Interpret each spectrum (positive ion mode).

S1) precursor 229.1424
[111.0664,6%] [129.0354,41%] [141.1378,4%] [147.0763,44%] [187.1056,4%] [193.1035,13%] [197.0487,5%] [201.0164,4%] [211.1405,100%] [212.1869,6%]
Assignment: Tentative composition C12H21O4+. This scan alone may not settle the call. Some main peaks are unassigned, so the spectrum may be mixed. It comes off at 631 s.

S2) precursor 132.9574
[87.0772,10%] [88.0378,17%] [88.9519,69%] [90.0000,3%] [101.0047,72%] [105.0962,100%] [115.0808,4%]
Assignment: Reads as inorganic or metal-containing ion. This scan alone may not settle the call. It comes off at 627 s.

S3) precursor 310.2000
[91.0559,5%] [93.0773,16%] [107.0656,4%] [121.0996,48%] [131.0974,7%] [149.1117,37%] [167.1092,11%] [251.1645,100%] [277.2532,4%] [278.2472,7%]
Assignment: Tentative composition C15H29NNaO4+. Another ion of the same compound would help confirm this. It comes off at 629 s.
Fragment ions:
  m/z 251.1645 C15H23O3+

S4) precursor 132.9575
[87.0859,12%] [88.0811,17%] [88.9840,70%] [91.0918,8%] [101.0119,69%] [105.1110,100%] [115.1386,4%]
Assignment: Reads as inorganic or metal-containing ion. This scan alone may not settle the call. It comes off at 628 s.

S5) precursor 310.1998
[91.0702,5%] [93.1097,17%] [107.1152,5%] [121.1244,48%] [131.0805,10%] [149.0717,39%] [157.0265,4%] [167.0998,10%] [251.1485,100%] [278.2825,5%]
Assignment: Tentative composition C15H29NNaO4+. Another ion of the same compound would help confirm this. Some main peaks are unassigned, so the spectrum may be mixed. It comes off at 626 s.

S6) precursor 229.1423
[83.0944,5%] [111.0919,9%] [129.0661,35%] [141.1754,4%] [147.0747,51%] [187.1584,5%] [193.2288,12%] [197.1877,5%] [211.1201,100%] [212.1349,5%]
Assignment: Tentative composition C12H21O4+. This scan alone may not settle the call. Some main peaks are unassigned, so the spectrum may be mixed. It comes off at 626 s.

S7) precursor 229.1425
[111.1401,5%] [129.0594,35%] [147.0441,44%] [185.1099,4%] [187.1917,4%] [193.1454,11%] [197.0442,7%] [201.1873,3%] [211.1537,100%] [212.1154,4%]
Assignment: Tentative composition C12H21O4+. This scan alone may not settle the call. Some main peaks are unassigned, so the spectrum may be mixed. It comes off at 633 s.

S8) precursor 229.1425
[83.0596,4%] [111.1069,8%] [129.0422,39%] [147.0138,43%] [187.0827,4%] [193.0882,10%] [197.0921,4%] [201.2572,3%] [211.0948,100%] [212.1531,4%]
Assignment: Tentative composition C12H21O4+. This scan alone may not settle the call. Some main peaks are unassigned, so the spectrum may be mixed. It comes off at 632 s.

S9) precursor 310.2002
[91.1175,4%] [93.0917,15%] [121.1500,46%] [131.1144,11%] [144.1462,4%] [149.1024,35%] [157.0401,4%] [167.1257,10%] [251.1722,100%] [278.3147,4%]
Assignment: The ion is C15H29NNaO4+. Another ion of the same compound would help confirm this. Some main peaks are unassigned, so the spectrum may be mixed. It comes off at 625 s.

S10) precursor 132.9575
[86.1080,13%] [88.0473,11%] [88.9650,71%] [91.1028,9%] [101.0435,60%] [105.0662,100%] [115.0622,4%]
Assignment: Reads as inorganic or metal-containing ion. This scan alone may not settle the call. It comes off at 631 s.

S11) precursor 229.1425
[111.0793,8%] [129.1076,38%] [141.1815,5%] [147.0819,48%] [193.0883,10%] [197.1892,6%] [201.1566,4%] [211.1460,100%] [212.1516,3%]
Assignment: Tentative composition C12H21O4+. This scan alone may not settle the call. Some main peaks are unassigned, so the spectrum may be mixed. It comes off at 632 s.

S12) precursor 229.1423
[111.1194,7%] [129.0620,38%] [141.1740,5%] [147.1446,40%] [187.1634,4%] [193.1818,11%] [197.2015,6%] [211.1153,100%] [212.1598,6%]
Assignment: Tentative composition C12H21O4+. This scan alone may not settle the call. Some main peaks are unassigned, so the spectrum may be mixed. It comes off at 627 s.

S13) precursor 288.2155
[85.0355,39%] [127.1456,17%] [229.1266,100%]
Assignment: Tentative composition C15H30NO4+. This scan alone may not settle the call. Some main peaks are unassigned, so the spectrum may be mixed. It comes off at 627 s.

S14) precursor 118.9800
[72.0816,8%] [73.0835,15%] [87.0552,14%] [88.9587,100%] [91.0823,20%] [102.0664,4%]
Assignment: Reads as inorganic or metal-containing ion. It comes off at 626 s.

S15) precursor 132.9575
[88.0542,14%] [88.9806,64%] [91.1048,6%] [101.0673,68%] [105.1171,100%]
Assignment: Reads as inorganic or metal-containing ion. This scan alone may not settle the call. It comes off at 634 s.

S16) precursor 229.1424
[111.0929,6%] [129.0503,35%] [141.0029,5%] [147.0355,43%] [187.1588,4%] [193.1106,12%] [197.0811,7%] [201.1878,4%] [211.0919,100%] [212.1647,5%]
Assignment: Tentative composition C12H21O4+. This scan alone may not settle the call. Some main peaks are unassigned, so the spectrum may be mixed. It comes off at 629 s.

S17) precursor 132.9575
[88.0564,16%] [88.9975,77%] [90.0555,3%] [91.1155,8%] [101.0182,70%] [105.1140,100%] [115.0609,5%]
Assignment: Reads as inorganic or metal-containing ion. This scan alone may not settle the call. It comes off at 626 s.

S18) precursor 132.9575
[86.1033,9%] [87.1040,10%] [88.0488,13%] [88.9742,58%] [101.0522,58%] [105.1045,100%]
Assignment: Reads as inorganic or metal-containing ion. This scan alone may not settle the call. It comes off at 629 s.

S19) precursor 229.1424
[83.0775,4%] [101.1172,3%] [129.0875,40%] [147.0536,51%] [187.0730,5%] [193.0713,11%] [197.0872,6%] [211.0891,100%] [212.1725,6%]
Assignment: The ion is C12H21O4+. This scan alone may not settle the call. Some main peaks are unassigned, so the spectrum may be mixed. It comes off at 628 s.

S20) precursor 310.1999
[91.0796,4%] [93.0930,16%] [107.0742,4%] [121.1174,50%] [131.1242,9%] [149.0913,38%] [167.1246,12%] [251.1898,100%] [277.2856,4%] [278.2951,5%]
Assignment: Tentative composition C15H29NNaO4+. Another ion of the same compound would help confirm this. Some main peaks are unassigned, so the spectrum may be mixed. It comes off at 628 s.

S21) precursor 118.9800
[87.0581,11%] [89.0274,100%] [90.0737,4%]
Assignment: Reads as inorganic or metal-containing ion. This scan alone may not settle the call. It comes off at 630 s.

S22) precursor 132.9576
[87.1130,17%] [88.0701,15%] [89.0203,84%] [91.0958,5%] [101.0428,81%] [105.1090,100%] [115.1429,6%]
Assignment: Reads as inorganic or metal-containing ion. This scan alone may not settle the call. It comes off at 624 s.

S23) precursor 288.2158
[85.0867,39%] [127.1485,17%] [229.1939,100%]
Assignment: Tentative composition C15H30NO4+. This scan alone may not settle the call. Some main peaks are unassigned, so the spectrum may be mixed. It comes off at 625 s.

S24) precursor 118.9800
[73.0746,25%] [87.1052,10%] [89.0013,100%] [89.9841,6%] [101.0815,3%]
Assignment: Reads as inorganic or metal-containing ion. This scan alone may not settle the call. It comes off at 625 s.

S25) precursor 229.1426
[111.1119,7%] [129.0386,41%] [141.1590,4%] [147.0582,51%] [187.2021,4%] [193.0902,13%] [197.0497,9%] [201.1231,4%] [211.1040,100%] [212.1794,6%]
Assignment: The ion is C12H21O4+. This scan alone may not settle the call. Some main peaks are unassigned, so the spectrum may be mixed. It comes off at 625 s.

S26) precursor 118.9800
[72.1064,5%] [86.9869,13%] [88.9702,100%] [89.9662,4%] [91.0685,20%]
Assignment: Reads as inorganic or metal-containing ion. This scan alone may not settle the call. It comes off at 627 s.

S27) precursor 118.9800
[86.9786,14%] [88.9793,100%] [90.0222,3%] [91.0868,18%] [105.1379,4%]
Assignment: Reads as inorganic or metal-containing ion. This scan alone may not settle the call. It comes off at 633 s.

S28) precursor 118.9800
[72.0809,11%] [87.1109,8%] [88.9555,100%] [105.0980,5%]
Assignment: Reads as inorganic or metal-containing ion. This scan alone may not settle the call. It comes off at 628 s.

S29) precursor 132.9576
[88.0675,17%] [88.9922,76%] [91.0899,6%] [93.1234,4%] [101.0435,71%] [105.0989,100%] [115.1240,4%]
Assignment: Reads as inorganic or metal-containing ion. This scan alone may not settle the call. It comes off at 625 s.

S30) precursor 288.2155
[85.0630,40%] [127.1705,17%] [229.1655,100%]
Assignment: Tentative composition C15H30NO4+. This scan alone may not settle the call. It comes off at 629 s.

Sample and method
Source: Homo sapiens
Mass spectrometer: LTQ Orbitrap Velos (Thermo Scientific)
Material: maternal plasma
Study: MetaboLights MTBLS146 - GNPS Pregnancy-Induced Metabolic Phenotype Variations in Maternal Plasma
